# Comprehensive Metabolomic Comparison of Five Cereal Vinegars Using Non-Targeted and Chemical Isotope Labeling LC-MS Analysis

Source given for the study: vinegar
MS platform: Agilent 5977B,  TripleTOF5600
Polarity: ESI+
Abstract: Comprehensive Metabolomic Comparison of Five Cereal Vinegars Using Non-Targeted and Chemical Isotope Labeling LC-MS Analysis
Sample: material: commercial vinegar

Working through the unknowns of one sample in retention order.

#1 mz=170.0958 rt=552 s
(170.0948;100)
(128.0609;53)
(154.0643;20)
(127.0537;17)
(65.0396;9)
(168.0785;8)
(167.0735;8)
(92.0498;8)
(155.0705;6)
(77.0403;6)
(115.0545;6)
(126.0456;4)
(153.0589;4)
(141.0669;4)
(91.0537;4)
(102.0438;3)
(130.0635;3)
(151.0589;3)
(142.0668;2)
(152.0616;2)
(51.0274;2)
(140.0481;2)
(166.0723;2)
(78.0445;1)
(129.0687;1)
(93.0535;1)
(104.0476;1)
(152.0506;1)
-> Neutral losses: C6H6 to 92.0498. By mass alone: 115.0545 C9H7+, 92.0498 C6H6N+, 65.0396 C5H5+. No formula scored well. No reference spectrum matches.

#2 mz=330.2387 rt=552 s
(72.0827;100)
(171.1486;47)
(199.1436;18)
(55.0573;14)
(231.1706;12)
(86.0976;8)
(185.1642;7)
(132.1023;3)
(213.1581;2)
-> Composition C16H32N3O4+; not identified further. Much of the strong signal is not assigned to this ion.

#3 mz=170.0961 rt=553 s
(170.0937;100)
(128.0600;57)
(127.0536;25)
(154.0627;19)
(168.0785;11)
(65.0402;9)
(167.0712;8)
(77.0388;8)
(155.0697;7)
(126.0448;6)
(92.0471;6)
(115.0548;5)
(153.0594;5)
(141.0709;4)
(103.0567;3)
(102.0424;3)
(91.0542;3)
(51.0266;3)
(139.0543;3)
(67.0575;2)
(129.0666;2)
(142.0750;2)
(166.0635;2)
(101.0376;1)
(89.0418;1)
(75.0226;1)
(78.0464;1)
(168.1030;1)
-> By mass alone: 141.0709 C11H9+, 115.0548 C9H7+, 91.0542 C7H7+, 77.0388 C6H5+. No formula scored well. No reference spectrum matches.

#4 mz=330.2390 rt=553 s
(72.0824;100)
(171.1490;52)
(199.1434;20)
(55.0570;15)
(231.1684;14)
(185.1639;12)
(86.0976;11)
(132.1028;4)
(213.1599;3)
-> Composition C16H32N3O4+; not identified further. Much of the strong signal is not assigned to this ion.

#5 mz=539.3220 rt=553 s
(539.3193;100) [C30H43N4O5+ precursor]
(191.0693;16)
(147.0435;10) [C9H7O2+]
(319.1982;9) [C13H27N4O5+]
(393.2881;9)
(248.1258;8) [C9H18N3O5+]
(375.2359;7)
(204.1011;5)
(247.1423;4)
(360.2266;4) [C20H30N3O3+]
(129.1377;3) [C7H17N2+]
(163.0741;3) [C8H9N3O+•]
(537.5825;2)
(112.1096;2)
(522.2969;2) [C30H40N3O5+]
(275.1720;2) [C11H23N4O4+]
(160.0476;2)
(343.0378;1)
(279.1817;1) [C14H23N4O2+]
(465.2471;1) [C26H33N4O4+]
(245.0705;1) [C16H9N2O+]
(231.1127;1) [C13H15N2O2+]
(151.0728;1)
(358.2097;1)
(349.2539;1) [C25H33O+]
(482.2383;1)
(212.1737;1)
(148.0521;1)
-> Ion C30H43N4O5+, likely [M+H]+ of C30H42N4O5; structure open. This scan alone may not settle the call. Estimated probability 0.92.
Chance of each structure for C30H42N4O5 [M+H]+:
- 0.12 COc1ccc(C=CC(=O)N2CCCCNCCCNC(c3ccc(O)cc3)CC(=O)NCCC2)cc1OC (in silico)
- 0.88 not listed

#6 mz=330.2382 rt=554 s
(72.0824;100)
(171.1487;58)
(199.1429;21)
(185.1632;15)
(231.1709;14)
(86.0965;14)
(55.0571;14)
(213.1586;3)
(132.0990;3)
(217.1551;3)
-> Composition C16H32N3O4+; not identified further.

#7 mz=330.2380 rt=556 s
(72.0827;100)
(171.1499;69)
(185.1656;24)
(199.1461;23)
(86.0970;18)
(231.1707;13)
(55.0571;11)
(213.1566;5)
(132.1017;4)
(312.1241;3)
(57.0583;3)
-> Composition C16H32N3O4+; not identified further.

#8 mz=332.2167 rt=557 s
(173.1282;100) [C8H17N2O2+]
(86.0973;42) [C5H12N+]
(128.1072;14) [C7H14NO+]
(201.1236;12) [C9H17N2O3+]
(60.0467;10)
(87.0562;6) [C3H7N2O+]
(69.0705;5) [C5H9+]
(132.1021;3)
(105.0643;2)
-> Tentatively Ser-Ile-Leu, CCC(C)C(NC(=O)C(N)CO)C(=O)NC(CC(C)C)C(=O)O or a related isomer (C15H29N3O5, [M+H]+). Estimated probability 0.51.
Chance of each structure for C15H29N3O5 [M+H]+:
- 0.16 Ser-Ile-Ile, CCC(C)C(NC(=O)C(NC(=O)C(N)CO)C(C)CC)C(=O)O
- 0.10 Ser-Ile-Leu, CCC(C)C(NC(=O)C(N)CO)C(=O)NC(CC(C)C)C(=O)O
- 0.04 Ser-Leu-Leu, CC(C)CC(NC(=O)C(CC(C)C)NC(=O)C(N)CO)C(=O)O
- 0.04 Ser-Leu-Ile, CCC(C)C(NC(=O)C(CC(C)C)NC(=O)C(N)CO)C(=O)O
- 0.66 not listed

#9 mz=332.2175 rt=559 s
(173.1285;100) [C8H17N2O2+]
(86.0978;40)
(128.1073;13) [C7H14NO+]
(201.1238;13) [C9H17N2O3+]
(60.0468;7)
(87.0562;5) [C3H7N2O+]
(69.0721;4)
(132.1045;3)
(245.1878;3)
(105.0651;3)
(70.0298;2)
-> Tentatively Ser-Ile-Leu, CCC(C)C(NC(=O)C(N)CO)C(=O)NC(CC(C)C)C(=O)O or a related isomer (C15H29N3O5, [M+H]+). Estimated probability 0.51.
Chance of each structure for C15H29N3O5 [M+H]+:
- 0.16 Ser-Ile-Ile, CCC(C)C(NC(=O)C(NC(=O)C(N)CO)C(C)CC)C(=O)O
- 0.10 Ser-Ile-Leu, CCC(C)C(NC(=O)C(N)CO)C(=O)NC(CC(C)C)C(=O)O
- 0.04 Ser-Leu-Leu, CC(C)CC(NC(=O)C(CC(C)C)NC(=O)C(N)CO)C(=O)O
- 0.04 Ser-Leu-Ile, CCC(C)C(NC(=O)C(CC(C)C)NC(=O)C(N)CO)C(=O)O
- 0.66 not listed

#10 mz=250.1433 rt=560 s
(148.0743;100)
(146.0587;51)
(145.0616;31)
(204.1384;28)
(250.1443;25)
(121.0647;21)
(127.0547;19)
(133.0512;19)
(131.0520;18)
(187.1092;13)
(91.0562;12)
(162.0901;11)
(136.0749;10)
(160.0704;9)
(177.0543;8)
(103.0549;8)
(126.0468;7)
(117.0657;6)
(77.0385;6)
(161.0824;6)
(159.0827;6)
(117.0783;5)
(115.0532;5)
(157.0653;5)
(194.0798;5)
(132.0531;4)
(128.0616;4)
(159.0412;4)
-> Neutral losses: CH2O2 to 204.1384. By mass alone: 103.0549 C8H7+, 77.0385 C6H5+. No formula scored well. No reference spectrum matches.

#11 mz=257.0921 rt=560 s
(211.0849;100)
(169.0759;85) [C11H9N2+]
(183.0922;28) [C12H11N2+]
(193.0740;28) [C10H11NO3+•]
(239.0768;26)
(184.0769;21) [C12H10NO+]
(166.0638;21) [C9H10O3+•]
(192.0689;17) [C13H8N2+•]
(168.0698;17)
(140.0500;14) [C10H6N+]
(156.0802;14) [C11H10N+]
(167.0627;13)
(139.0545;9) [C11H7+]
(115.0540;9) [C9H7+]
(142.0647;9) [C10H8N+]
(128.0604;9)
(182.0845;7)
(181.0786;7)
(155.0620;6)
(129.0702;6) [C10H9+]
(154.0648;5) [C11H8N+]
(141.0565;3)
(170.0617;3)
(70.0667;3)
(191.0620;2)
(229.0909;2)
(165.0553;2)
(127.0472;2)
-> Ion C14H13N2O3+, likely [M+H]+ of C14H12N2O3; structure open. Estimated probability 1.00.

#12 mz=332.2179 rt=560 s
(173.1294;100) [C8H17N2O2+]
(86.0981;32)
(128.1079;13) [C7H14NO+]
(201.1242;12) [C9H17N2O3+]
(60.0468;8)
(69.0712;4)
(87.0568;3)
(105.0654;2)
-> Tentatively Ser-Ile-Leu, CCC(C)C(NC(=O)C(N)CO)C(=O)NC(CC(C)C)C(=O)O or a related isomer (C15H29N3O5, [M+H]+). Estimated probability 0.51.
Chance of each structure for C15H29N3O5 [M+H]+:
- 0.16 Ser-Ile-Ile, CCC(C)C(NC(=O)C(NC(=O)C(N)CO)C(C)CC)C(=O)O
- 0.10 Ser-Ile-Leu, CCC(C)C(NC(=O)C(N)CO)C(=O)NC(CC(C)C)C(=O)O
- 0.04 Ser-Leu-Leu, CC(C)CC(NC(=O)C(CC(C)C)NC(=O)C(N)CO)C(=O)O
- 0.04 Ser-Leu-Ile, CCC(C)C(NC(=O)C(CC(C)C)NC(=O)C(N)CO)C(=O)O
- 0.66 not listed

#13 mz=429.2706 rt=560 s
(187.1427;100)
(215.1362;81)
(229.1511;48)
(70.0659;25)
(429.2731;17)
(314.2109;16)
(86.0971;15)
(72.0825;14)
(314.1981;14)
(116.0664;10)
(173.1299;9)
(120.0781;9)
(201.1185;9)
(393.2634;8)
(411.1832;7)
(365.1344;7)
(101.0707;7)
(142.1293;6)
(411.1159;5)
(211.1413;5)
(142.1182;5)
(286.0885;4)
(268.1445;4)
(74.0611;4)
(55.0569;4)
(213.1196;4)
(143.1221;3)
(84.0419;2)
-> Possibly a dimer of the ion at 215.1362. By mass alone: 101.0707 C4H9N2O+, 86.0971 C5H12N+, 70.0659 C4H8N+. Often a marker: 86.0971 (leucine or isoleucine immonium), 70.0659 (proline immonium); isomers are possible. No formula scored well. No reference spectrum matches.

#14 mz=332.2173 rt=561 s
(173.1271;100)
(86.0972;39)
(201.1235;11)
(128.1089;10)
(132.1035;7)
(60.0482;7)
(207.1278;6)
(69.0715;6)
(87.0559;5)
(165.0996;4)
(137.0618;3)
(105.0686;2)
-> Tentative composition C15H30N3O5+. The call may need more than this one scan.

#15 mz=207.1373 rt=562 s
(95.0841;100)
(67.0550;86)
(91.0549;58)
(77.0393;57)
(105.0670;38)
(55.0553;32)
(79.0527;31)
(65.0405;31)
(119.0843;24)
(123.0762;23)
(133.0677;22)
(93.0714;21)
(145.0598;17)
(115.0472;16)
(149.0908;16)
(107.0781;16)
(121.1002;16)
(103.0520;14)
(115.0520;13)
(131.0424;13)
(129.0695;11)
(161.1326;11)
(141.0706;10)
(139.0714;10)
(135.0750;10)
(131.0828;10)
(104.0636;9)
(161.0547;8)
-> Tentative composition C13H19O2+. The call may need more than this one scan.

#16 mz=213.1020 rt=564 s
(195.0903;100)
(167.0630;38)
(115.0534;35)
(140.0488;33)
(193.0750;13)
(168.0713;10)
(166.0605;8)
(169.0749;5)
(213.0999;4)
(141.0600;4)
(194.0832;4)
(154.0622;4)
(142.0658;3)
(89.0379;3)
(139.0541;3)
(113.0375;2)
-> Tentative composition C13H13N2O+. Another ion of the same compound would help confirm this.

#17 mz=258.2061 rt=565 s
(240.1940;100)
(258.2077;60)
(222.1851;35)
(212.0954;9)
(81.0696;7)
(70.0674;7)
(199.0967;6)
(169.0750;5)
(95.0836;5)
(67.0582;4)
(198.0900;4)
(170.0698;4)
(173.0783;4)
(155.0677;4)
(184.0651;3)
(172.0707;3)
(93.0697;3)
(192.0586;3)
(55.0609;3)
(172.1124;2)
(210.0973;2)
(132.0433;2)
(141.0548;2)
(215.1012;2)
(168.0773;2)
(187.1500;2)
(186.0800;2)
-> Composition C14H28NO3+; not identified further. This scan alone may not settle the call.

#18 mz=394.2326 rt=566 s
(136.0768;100) [C8H10NO+]
(249.1581;37)
(86.0971;25) [C5H12N+]
(281.1501;21) [C14H21N2O4+]
(277.1555;11) [C15H21N2O3+]
(119.0481;9)
(91.0555;6) [C7H7+]
(228.0508;5)
(264.1214;3)
(277.1113;3)
(83.0610;3)
(281.1330;3)
(235.1407;3)
(185.0803;2)
-> Tentatively Ile-Tyr-Val, CCC(C)C(N)C(=O)NC(Cc1ccc(O)cc1)C(=O)NC(C(=O)O)C(C)C or a related isomer (C20H31N3O5, [M+H]+). Estimated probability 0.52.
Chance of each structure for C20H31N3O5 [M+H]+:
- 0.28 Ile-Tyr-Val, CCC(C)C(N)C(=O)NC(Cc1ccc(O)cc1)C(=O)NC(C(=O)O)C(C)C
- 0.05 Tyr-Ile-Val, CCC(C)C(NC(=O)C(N)Cc1ccc(O)cc1)C(=O)NC(C(=O)O)C(C)C
- 0.05 Leu-Tyr-Val, CC(C)CC(N)C(=O)NC(Cc1ccc(O)cc1)C(=O)NC(C(=O)O)C(C)C
- 0.04 Tyr-Leu-Val, CC(C)CC(NC(=O)C(N)Cc1ccc(O)cc1)C(=O)NC(C(=O)O)C(C)C
- 0.58 not listed

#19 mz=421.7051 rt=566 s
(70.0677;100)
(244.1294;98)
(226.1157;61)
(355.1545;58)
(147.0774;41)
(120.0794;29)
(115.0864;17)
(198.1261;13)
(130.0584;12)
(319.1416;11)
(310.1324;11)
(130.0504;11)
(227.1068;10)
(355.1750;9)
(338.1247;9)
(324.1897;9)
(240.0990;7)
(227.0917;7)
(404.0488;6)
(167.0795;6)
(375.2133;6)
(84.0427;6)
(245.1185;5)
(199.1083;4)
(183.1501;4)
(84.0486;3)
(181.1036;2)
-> By mass alone: 130.0504 C5H8NO3+, 115.0864 C5H11N2O+. No formula scored well. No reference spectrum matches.
